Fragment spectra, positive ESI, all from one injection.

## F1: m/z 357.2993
{"peak_mz": [81.072,85.103,97.101,109.101,121.099,122.105,128.037,135.117,163.147,167.028,205.024,245.166,247.239,248.247,263.229,265.251,283.260,319.211,337.205,339.286,340.291,341.201,341.296,355.243,355.284,355.310,355.343,357.302], "intensity": [24.1,12.3,11.5,12.3,10.9,9.2,10.6,25.2,9.8,9.0,9.0,11.5,29.7,16.2,14.6,100.0,13.4,10.9,20.7,48.2,17.7,9.8,9.2,9.5,10.4,9.5,8.7,11.2], "label": ["","","C7H13+","C8H13+","","","","C10H15+","C12H19+","","","","","","","C18H33O+ loss of C3H8O3","C18H35O2+ loss of C3H6O2","","","C21H39O3+ loss of H2O","","","","","","","","C21H41O4+ precursor"]}
Call: Ion formula C21H41O4+; adduct and structure open. Confidence 0.99. Retention 9.9 min.

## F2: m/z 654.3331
{"peak_mz": [147.112,239.045,260.227,264.268,337.021,337.282,339.286,340.289,355.737,393.076,477.889,525.171,526.189,581.244,582.246,608.730,636.860,637.201,637.243,637.304,638.309,639.303,640.326,652.346,652.538], "intensity": [4.9,3.1,3.0,4.2,10.2,3.3,4.8,3.3,3.7,11.0,3.2,6.7,6.7,41.8,13.9,3.7,3.4,3.9,4.5,100.0,35.9,9.6,3.9,3.2,3.7], "label": ["","","","C18H34N+","","","C21H39O3+","","","","","","","C29H43O8P2+ loss of C4H11N","","","","","","C33H51O8P2+ loss of NH3","","","","",""]}
Call: Tentative composition C33H54NO8P2+. This spectrum alone may not be enough to confirm it. Confidence 0.66. Retention 10.3 min.
Candidates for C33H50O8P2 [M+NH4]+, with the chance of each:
  CC(C)(C)c1ccc(OP2(=O)OCC3(CO2)COP(=O)(Oc2ccc(C(C)(C)C)cc2C(C)(C)C)OC3)c(C(C)(C)C)c1: 0.34
  not listed: 0.66

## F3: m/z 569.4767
{"peak_mz": [83.087,97.101,111.115,121.103,123.120,125.099,135.118,137.097,145.083,151.113,151.148,155.100,161.130,163.147,171.138,217.194,235.206,245.224,253.215,254.219,263.233,271.225,272.229,281.245,282.239,299.258,551.467,569.478], "intensity": [12.4,25.4,8.3,6.6,8.4,7.1,6.5,15.3,9.2,6.7,8.4,8.8,8.1,11.0,8.8,20.7,24.9,12.8,76.5,13.1,29.6,100.0,16.2,58.9,9.8,56.4,6.9,16.1], "label": ["C6H11+","C7H13+","","C9H13+","","","C10H15+","C9H13O+","","C10H15O+","C11H19+","","","C12H19+","C10H19O2+","C16H25+","C16H27O+","C18H29+","C16H29O2+","","","C16H31O3+","","C18H33O2+","","C18H35O3+","C34H63O5+ loss of H2O","C34H65O6+ precursor"]}
Call: Tentative composition C34H65O6+. Confidence 0.69. Retention 10.2 min.

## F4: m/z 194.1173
{"peak_mz": [135.045,137.075,194.119], "intensity": [33.5,4.5,100.0], "label": ["C8H7O2+ loss of C3H9N","","C11H16NO2+ precursor"]}
Call: Ion formula C11H16NO2+; adduct and structure open. A better scan would help confirm this. Confidence 0.98. Retention 10.0 min.
Candidates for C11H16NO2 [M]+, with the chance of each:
  (4-carboxyphenyl)methyl-trimethylazanium, C[N+](C)(C)Cc1ccc(C(=O)O)cc1: 0.25
  not listed: 0.75

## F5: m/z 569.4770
{"peak_mz": [83.088,97.101,109.099,111.116,133.099,135.119,139.152,153.127,165.127,175.148,179.141,181.158,197.153,217.192,235.207,245.225,253.214,254.218,263.236,264.235,271.224,272.231,273.233,281.245,282.251,299.254,300.259,569.479], "intensity": [10.3,14.1,4.9,9.1,5.5,7.0,5.4,4.3,4.4,4.1,5.3,4.4,5.8,9.6,21.7,6.4,100.0,14.9,22.1,4.5,78.6,20.1,4.2,63.8,12.1,43.5,11.1,14.8], "label": ["","C7H13+","C8H13+","C8H15+","","","","C10H17O+","C11H17O+","C13H19+","C12H19O+","C12H21O+","C12H21O2+","","C16H27O+","C18H29+","C16H29O2+","","C18H31O+","","C16H31O3+","","","C18H33O2+","","","","C34H65O6+ precursor"]}
Call: Tentative composition C34H65O6+. Confidence 0.69. Retention 10.2 min.

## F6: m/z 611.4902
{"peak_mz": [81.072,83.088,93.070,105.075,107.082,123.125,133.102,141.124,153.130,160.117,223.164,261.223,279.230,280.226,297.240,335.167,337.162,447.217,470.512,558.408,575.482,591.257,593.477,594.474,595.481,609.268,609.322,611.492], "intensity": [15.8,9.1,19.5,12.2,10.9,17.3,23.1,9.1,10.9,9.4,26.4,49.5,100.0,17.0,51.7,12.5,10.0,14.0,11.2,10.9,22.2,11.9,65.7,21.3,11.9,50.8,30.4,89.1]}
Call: Tentative composition C36H67O7+. A better scan would help confirm this. Retention 10.1 min.

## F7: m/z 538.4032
{"peak_mz": [123.117,137.058,142.025,147.118,161.133,162.133,174.984,175.145,217.197,315.303,397.334,397.382,398.387,497.272], "intensity": [3.4,3.5,100.0,7.7,5.8,3.4,3.2,3.6,3.7,3.3,3.7,39.4,14.6,3.2], "label": ["","","C2H9NO4P+","C11H15+","C12H17+","","","","","","","C29H49+","",""]}
Call: Ion C31H57NO4P+, likely [M+H]+ of C31H56NO4P; structure open. Class: Steroids and steroid derivatives. Confidence 0.73. Retention 10.1 min.
Candidates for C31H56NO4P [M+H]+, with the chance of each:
  CCC(CCC(C)C1CCC2C3CC=C4CC(OP(=O)(O)OCCN)CCC4(C)C3CCC12C)C(C)C: 0.30
  not listed: 0.70

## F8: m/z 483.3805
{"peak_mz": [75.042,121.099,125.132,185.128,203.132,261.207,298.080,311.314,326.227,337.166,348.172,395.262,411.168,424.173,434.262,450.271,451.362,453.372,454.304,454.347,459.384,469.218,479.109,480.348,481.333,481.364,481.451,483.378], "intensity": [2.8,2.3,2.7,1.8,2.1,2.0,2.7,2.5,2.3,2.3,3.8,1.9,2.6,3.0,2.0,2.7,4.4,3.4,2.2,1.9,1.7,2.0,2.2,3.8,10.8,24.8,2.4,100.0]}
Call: Ion formula C30H52NaO3+; adduct and structure open. A better scan would help confirm this. Retention 10.0 min.

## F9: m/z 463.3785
{"peak_mz": [83.085,137.095,149.096,161.003,163.114,165.054,165.090,177.087,189.092,193.122,203.043,203.107,205.125,231.135,298.680,312.151,333.097,337.196,359.189,359.291,375.166,382.216,403.364,412.351,427.356,428.353,445.357,454.210], "intensity": [9.5,9.5,11.8,11.0,12.2,9.9,79.4,27.0,15.6,9.9,9.9,26.6,12.5,11.4,14.1,10.3,10.3,11.4,9.9,10.3,12.5,9.9,12.5,12.2,100.0,33.5,18.6,11.4], "label": ["C6H11+","C9H13O+","C10H13O+","","","C9H9O3+","C10H13O2+","","C12H13O2+","C12H17O2+","","C13H15O2+","","","","","","","","C24H39O2+","","","","","C29H47O2+ loss of 2 H2O","","",""]}
Call: Tentative composition C29H51O4+. Confidence 0.81. Retention 10.2 min.
Candidates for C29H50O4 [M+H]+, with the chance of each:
  Alpha-Tocospiro A, CC(=O)C1(O)C(C)=C(C)C(=O)C12CCC(C)(CCCC(C)CCCC(C)CCCC(C)C)O2: 0.14
  CC(=O)C12OC(C)(CCCC(C)CCCC(C)CCCC(C)C)CCC1(O)C(=O)C(C)=C2C: 0.04
  CC1=C(C)C(=O)C2(CCC(C)(CCCC(C)CCCC(C)CCCC(C)C)O2)C(C)(O)C1=O: 0.03
  not listed: 0.79

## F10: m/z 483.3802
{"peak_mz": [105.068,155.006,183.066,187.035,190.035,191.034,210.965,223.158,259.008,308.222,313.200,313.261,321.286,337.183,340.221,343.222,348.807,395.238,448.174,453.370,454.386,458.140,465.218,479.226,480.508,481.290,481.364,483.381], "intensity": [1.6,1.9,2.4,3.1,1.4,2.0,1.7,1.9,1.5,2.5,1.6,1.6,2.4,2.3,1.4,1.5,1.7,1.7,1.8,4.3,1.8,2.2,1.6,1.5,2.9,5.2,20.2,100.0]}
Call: Ion formula C30H52NaO3+; adduct and structure open. A better scan would help confirm this. Retention 10.0 min.

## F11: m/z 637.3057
{"peak_mz": [147.116,161.126,260.993,337.021,338.028,393.087,394.083,469.122,525.176,526.186,538.528,581.197,581.241,582.240,583.248,634.418,634.458,637.304], "intensity": [8.9,2.4,2.4,30.2,5.3,26.8,4.5,3.9,18.2,6.3,4.1,6.5,79.1,22.1,4.1,2.9,3.1,100.0], "label": ["C11H15+","","","","","C15H23O8P2+","","C21H27O8P2+","C25H35O8P2+","","","","C29H43O8P2+ loss of C4H8","","","","","C33H51O8P2+ precursor"]}
Call: Tentative composition C33H51O8P2+. Confidence 0.58. Retention 10.3 min.
Candidates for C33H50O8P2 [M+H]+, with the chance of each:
  CC(C)(C)c1ccc(OP2(=O)OCC3(CO2)COP(=O)(Oc2ccc(C(C)(C)C)cc2C(C)(C)C)OC3)c(C(C)(C)C)c1: 0.47
  not listed: 0.53

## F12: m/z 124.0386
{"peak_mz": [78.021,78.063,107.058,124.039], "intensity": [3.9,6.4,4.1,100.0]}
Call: Tentative composition C6H6NO2+. Retention 10.1 min.

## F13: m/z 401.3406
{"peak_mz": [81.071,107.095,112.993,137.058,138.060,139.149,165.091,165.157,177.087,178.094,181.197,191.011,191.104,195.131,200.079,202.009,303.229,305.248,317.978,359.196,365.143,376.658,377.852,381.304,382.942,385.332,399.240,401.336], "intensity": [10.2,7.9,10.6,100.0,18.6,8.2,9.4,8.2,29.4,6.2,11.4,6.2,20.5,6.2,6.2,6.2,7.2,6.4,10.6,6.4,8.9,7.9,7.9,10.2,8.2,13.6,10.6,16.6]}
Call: Tentative composition C27H45O2+. Retention 10.3 min.

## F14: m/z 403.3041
{"peak_mz": [171.137,172.141,187.147,319.192,337.205,401.340], "intensity": [100.0,13.4,3.1,4.1,14.1,4.8], "label": ["C10H19O2+","","","","",""]}
Call: [M+H]+ of C22H42O6; best candidate, uncertain: Triethylene glycol bis(2-ethylhexanoate), CCCCC(CC)C(=O)OCCOCCOCCOC(=O)C(CC)CCCC. Confidence 0.62. Retention 10.0 min.
Candidates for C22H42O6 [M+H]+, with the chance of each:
  Triethylene glycol bis(2-ethylhexanoate), CCCCC(CC)C(=O)OCCOCCOCCOC(=O)C(CC)CCCC: 0.62
  not listed: 0.38

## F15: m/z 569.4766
{"peak_mz": [95.086,97.101,111.117,119.088,125.132,135.117,137.133,147.119,151.145,185.179,189.159,211.170,217.197,218.192,235.208,245.228,253.215,254.221,263.235,264.233,271.227,272.234,281.246,282.249,283.260,299.253,300.257,569.476], "intensity": [11.2,16.9,5.9,9.1,7.4,11.5,12.5,8.5,6.8,5.9,7.0,6.7,18.7,9.7,13.1,6.8,100.0,6.7,29.1,6.2,65.3,9.0,51.7,14.9,5.8,50.5,9.5,14.6], "label": ["C7H11+","C7H13+","C8H15+","","C9H17+","C10H15+","C10H17+","","","","","C13H23O2+","C16H25+","","C16H27O+","C18H29+","C16H29O2+","","C18H31O+","","C16H31O3+","","C18H33O2+","","","","","C34H65O6+ precursor"]}
Call: Tentative composition C34H65O6+. Confidence 0.69. Retention 10.2 min.

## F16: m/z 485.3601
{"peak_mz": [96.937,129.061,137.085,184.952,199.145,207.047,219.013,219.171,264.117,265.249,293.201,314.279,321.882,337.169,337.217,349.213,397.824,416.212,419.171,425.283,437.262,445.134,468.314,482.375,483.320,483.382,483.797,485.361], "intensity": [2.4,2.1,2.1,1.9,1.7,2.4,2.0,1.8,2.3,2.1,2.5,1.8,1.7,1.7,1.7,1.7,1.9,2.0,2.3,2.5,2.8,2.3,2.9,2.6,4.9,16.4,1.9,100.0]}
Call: Tentative composition C31H49O4+. A better scan would help confirm this. Retention 10.1 min.

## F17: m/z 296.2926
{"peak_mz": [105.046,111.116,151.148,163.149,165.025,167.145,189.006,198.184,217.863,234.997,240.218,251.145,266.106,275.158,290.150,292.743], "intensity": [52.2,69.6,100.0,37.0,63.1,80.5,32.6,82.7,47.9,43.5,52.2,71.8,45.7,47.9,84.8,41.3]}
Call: Tentative composition C19H38NO+. A better scan would help confirm this. Retention 10.1 min.

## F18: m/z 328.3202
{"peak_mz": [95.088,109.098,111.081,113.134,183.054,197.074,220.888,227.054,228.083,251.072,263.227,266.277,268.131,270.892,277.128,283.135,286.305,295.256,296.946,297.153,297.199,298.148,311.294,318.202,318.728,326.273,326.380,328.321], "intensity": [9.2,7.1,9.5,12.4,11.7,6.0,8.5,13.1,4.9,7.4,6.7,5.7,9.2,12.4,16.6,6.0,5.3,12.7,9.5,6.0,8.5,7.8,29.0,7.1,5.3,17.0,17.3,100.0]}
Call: Tentative composition C20H42NO2+. Retention 10.1 min.

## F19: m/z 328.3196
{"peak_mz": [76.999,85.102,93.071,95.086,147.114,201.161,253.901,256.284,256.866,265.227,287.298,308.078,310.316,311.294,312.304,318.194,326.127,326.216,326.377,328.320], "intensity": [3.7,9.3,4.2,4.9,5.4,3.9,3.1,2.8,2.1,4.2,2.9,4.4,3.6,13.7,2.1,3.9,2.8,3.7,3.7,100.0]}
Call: Ion formula C20H42NO2+; adduct and structure open. Retention 10.0 min.

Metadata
Species: Mus musculus
Instrument: maXis
Material: feces
Method: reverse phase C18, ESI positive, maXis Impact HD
Time: 2 months
Strain: C57Bl/6
Extract: ethanol-water (9:1)
Treatment: normal chow diet
Antibiotics: none
Study: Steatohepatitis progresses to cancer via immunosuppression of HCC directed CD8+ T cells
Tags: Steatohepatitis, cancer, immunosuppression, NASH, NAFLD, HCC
